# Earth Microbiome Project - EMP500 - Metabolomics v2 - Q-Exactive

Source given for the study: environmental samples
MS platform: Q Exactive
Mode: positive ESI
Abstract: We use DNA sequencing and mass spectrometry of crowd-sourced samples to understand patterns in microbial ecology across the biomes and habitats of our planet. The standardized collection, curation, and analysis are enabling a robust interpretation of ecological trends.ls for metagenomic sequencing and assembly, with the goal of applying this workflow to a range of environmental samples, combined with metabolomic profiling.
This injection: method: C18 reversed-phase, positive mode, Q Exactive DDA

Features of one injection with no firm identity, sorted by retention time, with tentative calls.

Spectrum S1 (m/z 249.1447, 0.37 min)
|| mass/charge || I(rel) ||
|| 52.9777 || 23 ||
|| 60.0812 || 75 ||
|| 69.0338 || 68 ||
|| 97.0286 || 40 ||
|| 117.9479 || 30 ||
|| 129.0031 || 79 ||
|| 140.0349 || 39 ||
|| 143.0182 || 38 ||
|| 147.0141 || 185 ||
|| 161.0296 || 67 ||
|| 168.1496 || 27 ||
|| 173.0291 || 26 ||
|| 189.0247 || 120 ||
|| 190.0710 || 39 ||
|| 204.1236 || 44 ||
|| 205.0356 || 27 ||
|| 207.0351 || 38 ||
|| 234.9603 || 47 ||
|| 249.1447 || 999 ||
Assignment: Mass differences fit CH3NO to 204.1236, C3H9N to 190.0710. By mass alone: 97.0286 C5H5O2+, 69.0338 C4H5O+, 60.0812 C3H10N+.

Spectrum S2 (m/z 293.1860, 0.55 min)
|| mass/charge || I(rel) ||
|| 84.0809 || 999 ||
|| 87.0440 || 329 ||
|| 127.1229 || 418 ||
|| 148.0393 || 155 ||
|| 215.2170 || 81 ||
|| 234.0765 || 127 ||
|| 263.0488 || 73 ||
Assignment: Best ion formula, uncertain: C16H25N2O3+.
Annotated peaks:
- 84.0809 C5H10N+
- 87.0440 C4H7O2+
- 127.1229 C7H15N2+
- 148.0393 C8H6NO2+

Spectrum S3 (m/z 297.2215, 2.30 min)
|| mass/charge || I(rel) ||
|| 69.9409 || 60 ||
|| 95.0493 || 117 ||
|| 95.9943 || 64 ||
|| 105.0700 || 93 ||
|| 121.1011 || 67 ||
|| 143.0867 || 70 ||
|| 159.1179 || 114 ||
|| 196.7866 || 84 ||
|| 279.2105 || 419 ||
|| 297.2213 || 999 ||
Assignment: Best ion formula, uncertain: C21H29O+.
Annotated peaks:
- 95.0493 C6H7O+
- 105.0700 C8H9+
- 159.1179 C12H15+
- 279.2105 C21H27+
- 297.2213 C21H29O+ (precursor)
Ranked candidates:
- C=C1C=C2CCC3C4CC(=O)C(=CC)C4CCC3C2(C)CC1 as [M+H]+ (16%)
- CC(=O)C1=CCC2C3=CC=C4CCCCC4(C)C3CCC12C as [M+H]+ (12%)
- 7-Dehydropregnenolone, CC(=O)C1CCC2C3=CC=C4CC(O)CCC4(C)C3CCC12C as [M+H-H2O]+ (11%)
- not listed (61%)

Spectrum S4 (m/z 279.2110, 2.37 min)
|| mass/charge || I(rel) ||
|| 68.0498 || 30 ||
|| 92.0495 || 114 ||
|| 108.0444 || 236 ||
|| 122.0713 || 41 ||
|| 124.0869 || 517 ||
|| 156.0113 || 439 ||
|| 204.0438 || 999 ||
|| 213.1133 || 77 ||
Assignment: No annotation.

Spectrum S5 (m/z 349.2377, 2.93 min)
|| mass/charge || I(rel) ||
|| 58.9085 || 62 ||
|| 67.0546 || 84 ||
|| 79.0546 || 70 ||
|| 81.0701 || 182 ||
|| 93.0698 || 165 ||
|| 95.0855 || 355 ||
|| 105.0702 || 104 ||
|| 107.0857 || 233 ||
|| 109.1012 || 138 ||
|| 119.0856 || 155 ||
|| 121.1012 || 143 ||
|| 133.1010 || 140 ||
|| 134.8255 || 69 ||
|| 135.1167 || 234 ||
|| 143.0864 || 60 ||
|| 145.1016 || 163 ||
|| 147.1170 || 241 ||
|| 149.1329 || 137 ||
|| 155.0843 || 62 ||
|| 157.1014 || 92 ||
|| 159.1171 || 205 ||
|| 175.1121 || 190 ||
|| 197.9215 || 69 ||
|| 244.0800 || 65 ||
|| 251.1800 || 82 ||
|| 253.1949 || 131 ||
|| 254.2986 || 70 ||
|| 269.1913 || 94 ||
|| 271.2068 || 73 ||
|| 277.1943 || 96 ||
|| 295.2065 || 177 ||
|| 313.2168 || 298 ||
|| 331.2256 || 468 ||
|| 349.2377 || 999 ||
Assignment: Ion formula C21H33O4+; adduct and structure open.
Annotated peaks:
- 67.0546 C5H7+
- 79.0546 C6H7+
- 81.0701 C6H9+
- 93.0698 C7H9+
- 95.0855 C7H11+
- 105.0702 C8H9+
- 107.0857 C8H11+
- 109.1012 C8H13+
- 119.0856 C9H11+
- 133.1010 C10H13+
- 135.1167 C10H15+
- 143.0864 C11H11+
- 145.1016 C11H13+
- 147.1170 C11H15+
- 149.1329 C11H17+
- 157.1014 C12H13+
- 159.1171 C12H15+
- 175.1121 C12H15O+
- 251.1800 C19H23+
- 253.1949 C19H25+
- 271.2068 C19H27O+
- 277.1943 C21H25+
- 295.2065 C21H27O+
- 313.2168 C21H29O2+
- 349.2377 C21H33O4+ (precursor)

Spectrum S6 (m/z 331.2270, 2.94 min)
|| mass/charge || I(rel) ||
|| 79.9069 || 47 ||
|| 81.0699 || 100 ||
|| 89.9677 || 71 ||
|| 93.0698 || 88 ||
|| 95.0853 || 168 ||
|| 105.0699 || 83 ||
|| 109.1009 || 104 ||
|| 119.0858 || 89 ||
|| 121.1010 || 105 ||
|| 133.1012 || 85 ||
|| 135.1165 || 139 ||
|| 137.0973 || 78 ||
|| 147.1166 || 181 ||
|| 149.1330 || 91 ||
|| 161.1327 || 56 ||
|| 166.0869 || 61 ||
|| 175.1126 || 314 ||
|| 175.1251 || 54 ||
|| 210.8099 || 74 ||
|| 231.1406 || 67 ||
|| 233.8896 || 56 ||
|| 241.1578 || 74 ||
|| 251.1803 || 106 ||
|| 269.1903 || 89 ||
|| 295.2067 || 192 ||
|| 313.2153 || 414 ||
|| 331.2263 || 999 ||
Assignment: C21H31O3+; most likely C21H30O3 as [M+H]+. No structure assigned. Class: Steroids and steroid derivatives.
Annotated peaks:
- 81.0699 C6H9+
- 93.0698 C7H9+
- 95.0853 C7H11+
- 105.0699 C8H9+
- 109.1009 C8H13+
- 119.0858 C9H11+
- 133.1012 C10H13+
- 135.1165 C10H15+
- 147.1166 C11H15+
- 149.1330 C11H17+
- 161.1327 C12H17+
- 175.1126 C12H15O+
- 251.1803 C19H23+
- 269.1903 C19H25O+
- 295.2067 C21H27O+
- 313.2153 C21H29O2+
- 331.2263 C21H31O3+ (precursor)
Ranked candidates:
- 3alpha-hydroxy-7-ene-6,20-dione, CC(=O)C1CCC2C3=CC(=O)C4CC(O)CCC4(C)C3CCC12C as [M+H]+ (8%)
- CC(O)C1CCC2C3=CC(=O)C4CC(O)C(O)CC4(C)C3CCC21C as [M+H-H2O]+ (5%)
- Bezisterim, C#CC1(O)CCC2C3C(O)C=C4CC(O)CCC4(C)C3CCC21C as [M+H]+ (3%)
- not listed (84%)

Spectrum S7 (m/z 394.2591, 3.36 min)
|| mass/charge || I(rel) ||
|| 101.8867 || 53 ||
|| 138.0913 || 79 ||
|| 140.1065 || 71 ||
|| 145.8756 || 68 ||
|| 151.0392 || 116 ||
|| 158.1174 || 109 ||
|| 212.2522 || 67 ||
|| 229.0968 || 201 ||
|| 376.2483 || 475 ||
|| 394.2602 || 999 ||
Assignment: Best ion formula, uncertain: C22H36NO5+.
Annotated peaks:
- 138.0913 C8H12NO+
- 140.1065 C8H14NO+
- 151.0392 C8H7O3+
- 158.1174 C8H16NO2+
- 376.2483 C22H34NO4+
- 394.2602 C22H36NO5+ (precursor)
Ranked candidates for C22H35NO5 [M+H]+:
- CCN1CC2(C)CCC(O)C34C1C(C(O)C23)C12CC(CCC14)C(O)(CO)C2O (22%)
- not listed (78%)

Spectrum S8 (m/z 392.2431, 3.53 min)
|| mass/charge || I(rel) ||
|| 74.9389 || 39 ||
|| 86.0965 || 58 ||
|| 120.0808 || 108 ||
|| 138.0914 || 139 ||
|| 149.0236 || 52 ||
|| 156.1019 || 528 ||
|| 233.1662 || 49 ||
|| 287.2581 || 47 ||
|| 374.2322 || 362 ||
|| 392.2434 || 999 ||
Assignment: Tentatively CC1CCC=C2CC3OC(=O)C(CN4CCC5(CC4)OCCO5)C3C(O)C21C (C22H33NO5, [M+H]+). Class: Prenol lipids.
Annotated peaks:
- 86.0965 C5H12N+
- 120.0808 C8H10N+
- 138.0914 C8H12NO+
- 149.0236 C8H5O3+
- 156.1019 C8H14NO2+
- 374.2322 C22H32NO4+
- 392.2434 C22H34NO5+ (precursor)
Ranked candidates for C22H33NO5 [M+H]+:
- CC1CCC=C2CC3OC(=O)C(CN4CCC5(CC4)OCCO5)C3C(O)C21C (58%)
- CC12CCCC3(CO3)C1CC1C(C2)OC(=O)C1CN1CCC2(CC1)OCCO2 (6%)
- CC1CCCC2(C)CC3OC(=O)C(CN4CCC5(CC4)OCCO5)C3C3OC132 (6%)
- not listed (30%)
